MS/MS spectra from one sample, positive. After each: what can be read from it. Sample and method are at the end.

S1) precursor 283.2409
[(283.241 1000) = C21H31+ (precursor) | (227.179 149) = C17H23+ loss of C4H8 | (213.163 118) = C16H21+ loss of C5H10 | (187.148 117) = C14H19+ loss of C7H12 | (157.101 100) = C12H13+ loss of C9H18 | (109.101 98) = C8H13+ loss of C13H18 | (171.116 60) = C13H15+ loss of C8H16 | (173.132 51) = C13H17+ loss of C8H14 | (107.085 43) = C8H11+ loss of C13H20 | (185.132 43) = C14H17+ loss of C7H14 | (159.116 42) = C12H15+ loss of C9H16 | (161.132 41) = C12H17+ loss of C9H14 | (199.148 39) = C15H19+ loss of C6H12 | (145.101 37) = C11H13+ loss of C10H18 | (119.085 37) = C9H11+ loss of C12H20 | (83.085 36) = C6H11+ | (143.085 36) = C11H11+ loss of C10H20 | (95.085 34) = C7H11+ loss of C14H20 | (133.101 32) | (241.194 31) = C18H25+ loss of C3H6 | (121.101 30) | (67.054 30) = C5H7+ | (131.085 29) = C10H11+ loss of C11H20 | (71.085 29) = C5H11+ | (147.116 29) | (81.070 28) = C6H9+ | (175.148 28) = C13H19+ loss of C8H12 | (69.070 26) = C5H9+]
ID: Tentative composition C21H31+. Observed at 457 s.

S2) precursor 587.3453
[(281.225 1000) = C21H29+ | (478.255 939) | (107.049 922) = C7H7O+ | (103.061 824) | (438.223 592) | (587.339 499) | (59.060 471) = C2H7N2+ | (352.150 366) | (201.163 359) = C15H21+ | (546.317 269) | (119.085 265) = C9H11+ | (211.147 249) = C16H19+ | (107.085 249) = C8H11+ | (405.238 246) = C22H33N2O5+ loss of C14H14 | (464.240 243) | (109.101 231) = C8H13+ | (555.325 216) | (133.101 213) | (95.085 205) = C7H11+ | (200.068 198) = C9H12O5+• | (437.264 198) | (283.240 196) | (147.117 193) | (227.179 192) = C17H23+ | (225.163 188) = C17H21+ | (135.116 187) = C10H15+ | (460.245 183) = C29H34NO4+ loss of C7H13NO | (502.255 180)]
ID: Tentative composition C36H47N2O5+. Another ion of the same compound would help confirm this. Observed at 458 s.

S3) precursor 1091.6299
[(556.337 1000) | (557.341 825) | (107.049 708) = C7H7O+ | (283.241 470) = C21H31+ | (281.225 438) = C21H29+ | (528.309 383) | (229.194 337) = C17H25+ | (558.349 336) | (135.116 248) = C10H15+ | (109.101 226) = C8H13+ | (107.085 217) = C8H11+ | (119.085 211) = C9H11+ | (201.163 211) = C15H21+ | (147.116 204) | (133.101 203) | (227.179 201) = C17H23+ | (546.319 190) | (173.132 180) = C13H17+ | (510.299 173) = C34H40NO3+ | (149.132 167) = C11H17+ | (175.148 161) = C13H19+ | (213.163 156) = C16H21+ | (377.245 146) | (95.085 144) = C7H11+ | (121.101 142) | (255.174 131) = C18H23O+ | (157.101 127) = C12H13+ | (460.246 127) = C29H34NO4+]
ID: The ion is C68H87N2O10+. Another ion of the same compound would help confirm this. Observed at 456 s.

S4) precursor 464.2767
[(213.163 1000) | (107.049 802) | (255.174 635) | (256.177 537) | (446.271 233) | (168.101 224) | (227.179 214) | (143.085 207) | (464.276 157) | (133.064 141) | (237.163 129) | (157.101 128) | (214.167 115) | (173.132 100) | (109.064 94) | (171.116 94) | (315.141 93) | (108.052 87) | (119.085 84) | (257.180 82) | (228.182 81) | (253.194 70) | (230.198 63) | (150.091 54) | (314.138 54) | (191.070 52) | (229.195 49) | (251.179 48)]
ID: Low-mass fragments fit 173.132 C13H17+, 171.116 C13H15+, 157.101 C12H13+, 150.091 C9H12NO+, 143.085 C11H11+, 119.085 C9H11+, 109.064 C7H9O+, 107.049 C7H7O+. Observed at 466 s.

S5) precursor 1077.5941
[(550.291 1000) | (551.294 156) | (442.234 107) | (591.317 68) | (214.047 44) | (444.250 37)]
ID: Tentative composition C68H82N2NaO8+. Another ion of the same compound would help confirm this. Much of the strong signal is not assigned to this ion. Observed at 464 s.

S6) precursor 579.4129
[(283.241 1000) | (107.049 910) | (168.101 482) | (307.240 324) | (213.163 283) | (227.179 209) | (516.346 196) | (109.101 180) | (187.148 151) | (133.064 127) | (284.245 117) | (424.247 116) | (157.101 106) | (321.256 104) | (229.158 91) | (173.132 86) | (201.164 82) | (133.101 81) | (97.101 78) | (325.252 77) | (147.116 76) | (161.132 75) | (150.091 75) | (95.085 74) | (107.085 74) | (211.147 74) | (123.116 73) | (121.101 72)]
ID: Ranked ion formulas (unconfirmed): C36H55N2O4+, score 0.15. Low-mass fragments fit 173.132 C13H17+, 161.132 C12H17+, 157.101 C12H13+, 150.091 C9H12NO+, 123.116 C9H15+, 109.101 C8H13+, 107.085 C8H11+, 107.049 C7H7O+, 97.101 C7H13+, 95.085 C7H11+. Observed at 462 s.

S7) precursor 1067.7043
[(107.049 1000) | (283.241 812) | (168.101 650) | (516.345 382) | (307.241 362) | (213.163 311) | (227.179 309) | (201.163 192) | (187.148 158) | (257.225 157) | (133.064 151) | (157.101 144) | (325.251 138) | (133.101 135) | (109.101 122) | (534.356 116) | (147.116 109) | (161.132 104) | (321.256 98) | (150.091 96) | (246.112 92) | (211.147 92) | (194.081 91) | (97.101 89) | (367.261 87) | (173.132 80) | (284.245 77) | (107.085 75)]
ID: Low-mass fragments fit 173.132 C13H17+, 161.132 C12H17+, 157.101 C12H13+, 150.091 C9H12NO+, 109.101 C8H13+, 107.085 C8H11+, 107.049 C7H7O+, 97.101 C7H13+. Observed at 459 s.

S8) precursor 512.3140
[(95.049 1000) = C6H7O+ | (107.049 667) = C7H7O+ | (512.315 546) = C34H42NO3+ (precursor) | (323.236 487) = C23H31O+ loss of C11H11NO2 | (305.225 463) = C23H29+ | (216.065 427) = C12H10NO3+ | (67.054 379) = C5H7+ | (229.194 299) = C17H25+ | (295.241 264) = C22H31+ | (119.085 262) = C9H11+ | (171.116 248) = C13H15+ | (135.116 229) = C10H15+ | (297.257 209) = C22H33+ | (147.116 184) | (122.023 179) = C6H4NO2+ | (95.085 177) = C7H11+ | (109.101 164) = C8H13+ | (175.111 159) = C12H15O+ | (133.064 157) = C9H9O+ | (173.132 147) = C13H17+ | (227.179 145) = C17H23+ | (157.101 145) = C12H13+ | (133.101 139) | (107.085 137) = C8H11+ | (185.132 131) = C14H17+ | (81.070 113) = C6H9+ | (190.086 105) = C11H12NO2+ | (159.116 96) = C12H15+]
ID: C34H42NO3+; most likely C34H41NO3 as [M+H]+. No structure assigned. Observed at 466 s.

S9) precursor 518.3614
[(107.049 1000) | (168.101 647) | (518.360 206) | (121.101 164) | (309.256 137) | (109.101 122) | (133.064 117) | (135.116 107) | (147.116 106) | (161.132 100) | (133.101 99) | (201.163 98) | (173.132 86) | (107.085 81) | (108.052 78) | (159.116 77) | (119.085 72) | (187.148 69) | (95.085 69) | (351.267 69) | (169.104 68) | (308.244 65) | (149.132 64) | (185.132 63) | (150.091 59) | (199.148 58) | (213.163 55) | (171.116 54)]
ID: Ranked ion formulas (unconfirmed): C34H48NO3+, score 0.84. If C34H48NO3+: peaks explained: 351.267 C25H35O+, 309.256 C23H33+, 213.163 C16H21+, 201.163 C15H21+, 199.148 C15H19+, 187.148 C14H19+, 185.132 C14H17+, 173.132 C13H17+, 171.116 C13H15+, 168.101 C9H14NO2+, 161.132 C12H17+, 159.116 C12H15+, 150.091 C9H12NO+, 149.132 C11H17+, 135.116 C10H15+, 133.064 C9H9O+, 119.085 C9H11+, 109.101 C8H13+, 107.085 C8H11+, 107.049 C7H7O+, 95.085 C7H11+. Observed at 457 s.

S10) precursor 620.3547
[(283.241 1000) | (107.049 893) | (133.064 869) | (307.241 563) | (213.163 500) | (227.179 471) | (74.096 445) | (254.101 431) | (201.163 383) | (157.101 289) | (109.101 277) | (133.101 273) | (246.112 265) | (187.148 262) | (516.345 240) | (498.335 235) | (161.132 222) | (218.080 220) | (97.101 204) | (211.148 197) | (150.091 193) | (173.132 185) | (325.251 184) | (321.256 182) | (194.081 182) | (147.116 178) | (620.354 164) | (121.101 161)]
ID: Ranked ion formulas (unconfirmed): C30H55NO10P+, score 0.61; C37H50NO7+, score 0.35. Top candidate: [M+H]+ of C30H54NO10P. If C30H55NO10P+: fragments: 516.345 C27H51NO6P+, 498.335 C27H49NO5P+, 325.251 C23H33O+, 321.256 C24H33+, 307.241 C23H31+, 283.241 C21H31+, 254.101 C12H16NO5+, 246.112 C14H16NO3+, 227.179 C17H23+, 218.080 C12H12NO3+, 213.163 C16H21+, 211.148 C16H19+, 201.163 C15H21+, 194.081 C10H12NO3+, 187.148 C14H19+, 173.132 C13H17+, 161.132 C12H17+, 157.101 C12H13+, 150.091 C9H12NO+, 133.064 C9H9O+, 109.101 C8H13+, 107.049 C7H7O+, 97.101 C7H13+, 74.096 C4H12N+. Observed at 456 s.

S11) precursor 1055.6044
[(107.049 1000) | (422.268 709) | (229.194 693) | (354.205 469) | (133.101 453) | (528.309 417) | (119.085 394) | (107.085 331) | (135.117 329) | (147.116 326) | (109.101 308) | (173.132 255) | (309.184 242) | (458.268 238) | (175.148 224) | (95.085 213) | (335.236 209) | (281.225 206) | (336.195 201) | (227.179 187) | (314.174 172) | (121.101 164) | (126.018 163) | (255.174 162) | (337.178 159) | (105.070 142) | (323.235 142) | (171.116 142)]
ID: Low-mass fragments fit 173.132 C13H17+, 171.116 C13H15+, 135.117 C10H15+, 126.018 C5H4NO3+, 119.085 C9H11+, 109.101 C8H13+, 107.085 C8H11+, 107.049 C7H7O+, 105.070 C8H9+, 95.085 C7H11+. Observed at 464 s.

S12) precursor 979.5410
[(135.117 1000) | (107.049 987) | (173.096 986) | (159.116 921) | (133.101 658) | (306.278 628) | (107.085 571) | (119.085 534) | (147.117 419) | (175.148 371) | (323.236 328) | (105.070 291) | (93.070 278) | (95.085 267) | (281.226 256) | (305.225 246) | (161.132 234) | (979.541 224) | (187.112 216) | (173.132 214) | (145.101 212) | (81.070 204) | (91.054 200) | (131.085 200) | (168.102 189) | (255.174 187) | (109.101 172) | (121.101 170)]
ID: Low-mass fragments fit 173.132 C13H17+, 168.102 C9H14NO2+, 161.132 C12H17+, 159.116 C12H15+, 145.101 C11H13+, 135.117 C10H15+, 131.085 C10H11+, 119.085 C9H11+, 109.101 C8H13+, 107.085 C8H11+, 107.049 C7H7O+, 105.070 C8H9+, 95.085 C7H11+, 93.070 C7H9+, 91.054 C7H7+, 81.070 C6H9+. Commonly read as 91.054 (benzyl or tropylium), though other structures fit. Observed at 467 s.

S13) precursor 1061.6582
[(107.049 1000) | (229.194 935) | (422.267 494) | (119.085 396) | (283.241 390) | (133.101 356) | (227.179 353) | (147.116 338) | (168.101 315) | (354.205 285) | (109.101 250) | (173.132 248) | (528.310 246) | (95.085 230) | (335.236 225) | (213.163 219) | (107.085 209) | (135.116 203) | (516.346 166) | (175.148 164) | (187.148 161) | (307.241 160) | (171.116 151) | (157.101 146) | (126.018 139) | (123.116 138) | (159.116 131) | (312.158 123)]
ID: Low-mass fragments fit 173.132 C13H17+, 171.116 C13H15+, 159.116 C12H15+, 157.101 C12H13+, 135.116 C10H15+, 126.018 C5H4NO3+, 123.116 C9H15+, 119.085 C9H11+, 109.101 C8H13+, 107.085 C8H11+, 107.049 C7H7O+, 95.085 C7H11+. Observed at 458 s.

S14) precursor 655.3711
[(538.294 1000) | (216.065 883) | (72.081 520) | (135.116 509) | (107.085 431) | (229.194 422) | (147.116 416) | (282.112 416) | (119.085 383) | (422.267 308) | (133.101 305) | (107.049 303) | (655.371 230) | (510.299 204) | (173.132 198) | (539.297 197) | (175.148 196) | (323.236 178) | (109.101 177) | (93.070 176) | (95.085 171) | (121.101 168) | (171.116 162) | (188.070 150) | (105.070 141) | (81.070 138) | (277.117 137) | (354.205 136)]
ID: Low-mass fragments fit 173.132 C13H17+, 171.116 C13H15+, 135.116 C10H15+, 119.085 C9H11+, 109.101 C8H13+, 107.085 C8H11+, 107.049 C7H7O+, 105.070 C8H9+, 95.085 C7H11+, 93.070 C7H9+, 81.070 C6H9+, 72.081 C4H10N+. Observed at 456 s.

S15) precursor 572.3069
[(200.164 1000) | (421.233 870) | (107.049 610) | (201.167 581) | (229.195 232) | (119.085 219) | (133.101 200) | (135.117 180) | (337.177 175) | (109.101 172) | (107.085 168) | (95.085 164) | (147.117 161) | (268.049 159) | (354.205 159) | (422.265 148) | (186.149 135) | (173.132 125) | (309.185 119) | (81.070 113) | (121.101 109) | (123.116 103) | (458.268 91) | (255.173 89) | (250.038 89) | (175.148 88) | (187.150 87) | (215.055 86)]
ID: Low-mass fragments fit 173.132 C13H17+, 135.117 C10H15+, 123.116 C9H15+, 119.085 C9H11+, 109.101 C8H13+, 107.085 C8H11+, 107.049 C7H7O+, 95.085 C7H11+, 81.070 C6H9+. Observed at 465 s.

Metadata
Species: Alternaria
Mass spectrometer: Q Exactive
Extract: ethyl acetate
Material: fungal culture extract
Time: 3 weeks
Method: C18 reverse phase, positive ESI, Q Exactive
Project: Chemical and Genetic Fungal Diversity
